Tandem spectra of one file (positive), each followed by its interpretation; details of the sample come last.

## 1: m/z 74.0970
44.0501 (41, C2H6N+ (loss of C2H6)), 45.0576 (11), 46.0654 (100, C2H8N+ (loss of C2H4)), 74.0964 (21, C4H12N+ precursor)
Annotation: Composition C4H12N+; not identified further. May be an in-source fragment. Estimated probability 0.98.

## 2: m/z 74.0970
42.0339 (8), 44.0503 (56, C2H6N+ (loss of C2H6)), 46.0655 (100, C2H8N+ (loss of C2H4)), 56.9351 (6), 74.0965 (37, C4H12N+ precursor)
Annotation: Composition C4H12N+; not identified further. May be an in-source fragment. Estimated probability 0.98.

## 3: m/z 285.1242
198.0914 (17, C13H12NO+ (loss of C3H5NO2)), 200.0983 (5), 215.1179 (14, C13H15N2O+ (loss of C3H2O2)), 226.0857 (18, C14H12NO2+ (loss of C2H5NO)), 228.0889 (39, C13H12N2O2+•), 242.1027 (5), 243.1125 (100, C14H15N2O2+ (loss of C2H2O)), 257.1277 (4, C15H17N2O2+ (loss of CO)), 285.1221 (5, C16H17N2O3+ precursor)
Annotation: Likely formula C16H16N2O3 ([M+H]+, ion C16H17N2O3+). Estimated probability 0.75.

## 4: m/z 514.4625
46.0656 (4, C2H8N+), 74.0964 (10, C4H12N+), 86.0964 (100, C5H12N+), 165.0908 (67, C10H13O2+), 514.4606 (23, C34H60NO2+ precursor)
Annotation: Likely formula C34H59NO2 ([M+H]+, ion C34H60NO2+). Estimated probability 0.86.
Chance of each structure for C34H59NO2 [M+H]+: Cc1c(C)c2c(c(CN3CCCCC3)c1O)CCC(C)(CCCC(C)CCCC(C)CCCC(C)C)O2: 0.46 | Cc1c(C)c2c(c(CNC3CCCC3)c1O)CCC(C)(CCCC(C)CCCC(C)CCCC(C)C)O2: 0.16 | Cc1c(C)c2c(c(C)c1O)CCC(C)(CCCC(C)CCCC(C)CCCC(C)CN1CCCCC1)O2 (in silico): 0.04 | something else: 0.34

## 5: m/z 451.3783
67.0536 (20, C5H7+), 71.0853 (14, C5H11+), 81.0698 (20, C6H9+), 83.0849 (15, C6H11+), 95.0847 (23, C7H11+), 97.1003 (17, C7H13+), 109.1012 (26, C8H13+), 121.1011 (28, C9H13+), 397.3463 (16, C28H45O+ (loss of 3 H2O)), 405.3355 (34, C26H45O3+ (loss of C2H6O)), 405.3658 (30), 415.3553 (100, C28H47O2+ (loss of 2 H2O)), 416.3246 (19), 433.3649 (31)
Annotation: Best ion formula, uncertain: C28H51O4+. Estimated probability 0.52.

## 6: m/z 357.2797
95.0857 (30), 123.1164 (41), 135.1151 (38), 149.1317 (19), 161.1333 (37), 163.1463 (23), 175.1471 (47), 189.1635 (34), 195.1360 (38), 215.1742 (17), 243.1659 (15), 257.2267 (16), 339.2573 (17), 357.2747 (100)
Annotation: By mass alone: 149.1317 C11H17+, 123.1164 C9H15+, 95.0857 C7H11+.

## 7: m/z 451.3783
69.0705 (32, C5H9+), 81.0694 (32, C6H9+), 83.0856 (25, C6H11+), 95.0860 (28, C7H11+), 97.1015 (28, C7H13+), 109.1004 (25, C8H13+), 133.1018 (18, C10H13+), 137.1320 (18, C10H17+), 389.3394 (23, C26H45O2+ (loss of C2H6O2)), 391.3570 (17, C26H47O2+ (loss of C2H4O2)), 397.3490 (17), 405.3720 (17, C27H49O2+ (loss of CH2O2)), 415.3543 (100), 433.3646 (35)
Annotation: Composition C28H51O4+; not identified further. This scan alone may not settle the call. Estimated probability 0.95.

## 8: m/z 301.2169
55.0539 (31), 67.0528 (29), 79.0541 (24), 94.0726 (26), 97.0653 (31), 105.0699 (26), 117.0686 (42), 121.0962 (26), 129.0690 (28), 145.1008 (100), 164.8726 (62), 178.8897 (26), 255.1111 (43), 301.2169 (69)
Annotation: By mass alone: 145.1008 C11H13+, 129.0690 C10H9+, 105.0699 C8H9+, 97.0653 C6H9O+, 79.0541 C6H7+, 55.0539 C4H7+.

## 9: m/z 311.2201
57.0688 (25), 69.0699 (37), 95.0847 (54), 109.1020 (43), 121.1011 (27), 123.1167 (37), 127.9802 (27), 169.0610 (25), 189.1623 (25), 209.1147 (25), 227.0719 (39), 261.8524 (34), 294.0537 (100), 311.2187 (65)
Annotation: By mass alone: 123.1167 C9H15+, 121.1011 C9H13+, 95.0847 C7H11+, 69.0699 C5H9+.

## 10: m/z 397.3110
81.0693 (31, C6H9+), 93.0696 (19, C7H9+), 131.0840 (17), 133.1012 (24, C10H13+), 143.0832 (15), 145.1019 (21, C11H13+), 147.1179 (23), 159.1169 (44, C12H15+), 173.1312 (17), 187.1486 (19, C14H19+), 213.1624 (23), 235.1700 (22, C15H23O2+), 241.1938 (19, C18H25+), 397.3087 (100, C27H41O2+ precursor)
Annotation: Best ion formula, uncertain: C27H41O2+. Estimated probability 0.89.

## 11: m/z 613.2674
253.0968 (10, C15H13N2O2+), 258.1122 (4, C15H16NO3+), 283.1074 (39, C16H15N2O3+), 295.1072 (68, C17H15N2O3+), 297.1219 (8, C17H17N2O3+), 299.1382 (5, C17H19N2O3+), 327.1337 (16, C18H19N2O4+), 446.1694 (8, C25H24N3O5+), 522.2228 (7, C28H32N3O7+ (loss of C6H5N)), 537.2501 (14, C32H33N4O4+ (loss of C2H4O3)), 581.2383 (100, C33H33N4O6+ (loss of CH4O)), 582.2427 (12), 613.2650 (21, C34H37N4O7+ precursor)
Annotation: Likely formula C34H36N4O7 ([M+H]+, ion C34H37N4O7+). Likely class: Tetrapyrroles and derivatives. Estimated probability 0.78.

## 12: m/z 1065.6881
104.1069 (9, C5H14NO+), 184.0732 (6), 258.1080 (1), 496.3364 (16), 497.3366 (2), 518.3244 (2), 570.3533 (17), 571.3524 (1), 599.4362 (1), 673.4534 (2), 1054.8689 (1), 1065.6858 (100, C52H104N2NaO14P2+ precursor)
Annotation: Composition C52H104N2NaO14P2+; not identified further. Another ion of the same compound would help confirm this. Estimated probability 0.98.

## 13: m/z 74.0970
44.0495 (18, C2H6N+ (loss of C2H6)), 46.0659 (100, C2H8N+ (loss of C2H4)), 56.9352 (8), 58.0646 (6, C3H8N+ (loss of CH4)), 74.0961 (27, C4H12N+ precursor)
Annotation: Composition C4H12N+; not identified further. May be an in-source fragment. Estimated probability 0.98.

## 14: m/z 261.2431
43.0547 (19, C3H7+), 45.0341 (100, C2H5O+), 57.0703 (42, C4H9+), 71.0856 (13, C5H11+), 85.1007 (9, C6H13+), 89.0592 (10)
Annotation: Likely 2-(2-undecoxyethoxy)ethanol, CCCCCCCCCCCOCCOCCO or a close isomer (C15H32O3, [M+H]+). Estimated probability 0.74.
Chance of each structure for C15H32O3 [M+H]+: 2-(2-undecoxyethoxy)ethanol, CCCCCCCCCCCOCCOCCO: 0.74 | something else: 0.26

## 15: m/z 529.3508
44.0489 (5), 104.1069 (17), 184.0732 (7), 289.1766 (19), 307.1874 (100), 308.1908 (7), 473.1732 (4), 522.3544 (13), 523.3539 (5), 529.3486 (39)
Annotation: By mass alone: 104.1069 C5H14NO+, 44.0489 C2H6N+.

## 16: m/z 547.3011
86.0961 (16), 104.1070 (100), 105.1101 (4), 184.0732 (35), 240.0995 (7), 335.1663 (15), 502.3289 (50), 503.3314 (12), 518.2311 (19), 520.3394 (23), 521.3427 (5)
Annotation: By mass alone: 104.1070 C5H14NO+, 86.0961 C5H12N+.

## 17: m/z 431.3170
71.0848 (28, C5H11+), 95.0851 (16, C7H11+), 99.0803 (16, C6H11O+), 119.0847 (39, C9H11+), 135.1169 (30, C10H15+), 201.1633 (18, C15H21+), 263.1324 (36), 277.2137 (27), 317.2469 (24, C21H33O2+), 385.3092 (52, C26H41O2+ (loss of CH2O2)), 387.2561 (100), 395.2924 (19, C27H39O2+ (loss of 2 H2O)), 413.3040 (53, C27H41O3+ (loss of H2O)), 413.3370 (46)
Annotation: Composition C27H43O4+; not identified further. Estimated probability 0.98.

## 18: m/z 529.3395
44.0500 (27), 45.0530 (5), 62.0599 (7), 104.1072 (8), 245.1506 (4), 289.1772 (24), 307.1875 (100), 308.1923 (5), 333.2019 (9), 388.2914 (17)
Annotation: By mass alone: 104.1072 C5H14NO+, 62.0599 C2H8NO+, 44.0500 C2H6N+.

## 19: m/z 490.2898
71.0862 (5, C5H11+), 86.0967 (21, C5H12N+), 109.1012 (5, C8H13+), 146.9813 (82, C2H5NaO4P+), 285.2424 (46, C17H33O3+), 431.2159 (100, C19H37NaO7P+ (loss of C3H9N)), 432.2212 (7), 490.2894 (52, C22H46NNaO7P+ precursor)
Annotation: Tentatively the lipid LPC 14:0 (C22H46NO7P, [M+Na]+). Estimated probability 0.66.

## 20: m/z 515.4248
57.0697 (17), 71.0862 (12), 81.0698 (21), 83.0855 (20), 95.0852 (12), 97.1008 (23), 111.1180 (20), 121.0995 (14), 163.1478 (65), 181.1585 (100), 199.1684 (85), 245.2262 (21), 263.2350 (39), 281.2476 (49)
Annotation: Candidate ion formulas, none certain: C30H60O4P+, score 0.14; C32H55N2O3+, score 0.09. By mass alone: 163.1478 C12H19+, 97.1008 C7H13+, 95.0852 C7H11+, 83.0855 C6H11+, 81.0698 C6H9+, 71.0862 C5H11+, 57.0697 C4H9+.

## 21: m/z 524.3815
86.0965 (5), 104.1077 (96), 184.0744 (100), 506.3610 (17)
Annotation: By mass alone: 104.1077 C5H14NO+, 86.0965 C5H12N+.

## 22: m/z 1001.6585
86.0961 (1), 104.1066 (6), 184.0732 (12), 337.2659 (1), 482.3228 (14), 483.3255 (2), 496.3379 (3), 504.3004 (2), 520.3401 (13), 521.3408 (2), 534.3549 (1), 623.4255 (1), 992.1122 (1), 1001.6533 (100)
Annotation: By mass alone: 104.1066 C5H14NO+, 86.0961 C5H12N+.

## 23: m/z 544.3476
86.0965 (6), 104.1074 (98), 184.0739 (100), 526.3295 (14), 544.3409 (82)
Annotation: Candidate ion formulas, none certain: C26H51NNaO9+, score 0.37. By mass alone: 104.1074 C5H14NO+, 86.0965 C5H12N+.

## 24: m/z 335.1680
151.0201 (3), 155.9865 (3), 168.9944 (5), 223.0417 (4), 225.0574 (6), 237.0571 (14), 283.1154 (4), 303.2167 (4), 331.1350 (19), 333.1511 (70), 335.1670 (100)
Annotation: Candidate ion formulas, none certain: C19H27O3S+, score 0.22.

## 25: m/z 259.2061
43.0177 (42, C2H3O+), 69.0701 (70, C5H9+), 71.0491 (46, C4H7O+), 107.0855 (42, C8H11+), 119.0835 (30), 133.1006 (61, C10H13+), 145.1002 (49, C11H13+), 159.1155 (56), 161.1314 (63, C12H17+ (loss of C6H10O)), 164.8729 (39), 175.1465 (100), 184.8599 (58), 201.1626 (53, C15H21+ (loss of C3H6O)), 259.2032 (27, C18H27O+ precursor)
Annotation: Composition C18H27O+; not identified further. Likely class: Prenol lipids. Estimated probability 1.00.

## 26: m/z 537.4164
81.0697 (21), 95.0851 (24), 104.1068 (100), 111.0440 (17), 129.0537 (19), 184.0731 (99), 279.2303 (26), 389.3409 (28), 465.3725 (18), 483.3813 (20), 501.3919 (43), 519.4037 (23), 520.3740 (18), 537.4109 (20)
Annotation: Losses from the precursor: H2O to 519.4037, 2 H2O to 501.3919, 3 H2O to 483.3813. By mass alone: 111.0440 C6H7O2+, 104.1068 C5H14NO+, 95.0851 C7H11+, 81.0697 C6H9+.

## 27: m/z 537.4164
57.0702 (4, C4H9+), 81.0692 (3, C6H9+), 85.0281 (5, C4H5O2+), 95.0854 (3, C7H11+), 279.2292 (3), 339.2489 (4), 343.2646 (6), 361.2731 (4, C23H37O3+), 379.2838 (6, C23H39O4+), 483.3790 (4), 501.3920 (5, C32H53O4+ (loss of 2 H2O)), 519.4044 (8, C32H55O5+ (loss of H2O)), 520.4050 (3), 537.4121 (100, C32H57O6+ precursor)
Annotation: Best ion formula, uncertain: C32H57O6+. Estimated probability 0.51.

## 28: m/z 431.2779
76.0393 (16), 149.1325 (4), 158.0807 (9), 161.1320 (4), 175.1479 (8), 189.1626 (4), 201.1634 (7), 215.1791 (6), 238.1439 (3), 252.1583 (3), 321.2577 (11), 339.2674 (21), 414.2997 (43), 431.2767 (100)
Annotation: By mass alone: 161.1320 C12H17+, 149.1325 C11H17+, 76.0393 C2H6NO2+.

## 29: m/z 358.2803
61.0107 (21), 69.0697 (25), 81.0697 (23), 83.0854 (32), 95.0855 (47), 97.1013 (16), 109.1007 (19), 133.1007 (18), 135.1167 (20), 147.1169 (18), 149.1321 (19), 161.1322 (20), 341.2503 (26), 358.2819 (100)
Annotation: Candidate ion formulas, none certain: C20H40NO2S+, score 0.11. By mass alone: 149.1321 C11H17+, 147.1169 C11H15+, 135.1167 C10H15+, 133.1007 C10H13+, 109.1007 C8H13+, 97.1013 C7H13+, 95.0855 C7H11+, 83.0854 C6H11+, 81.0697 C6H9+, 69.0697 C5H9+.

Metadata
Organism: Homo sapiens
Mass spectrometer: 6545 Q-TOF LC/MS
This injection: dose: 30 uL injection
Data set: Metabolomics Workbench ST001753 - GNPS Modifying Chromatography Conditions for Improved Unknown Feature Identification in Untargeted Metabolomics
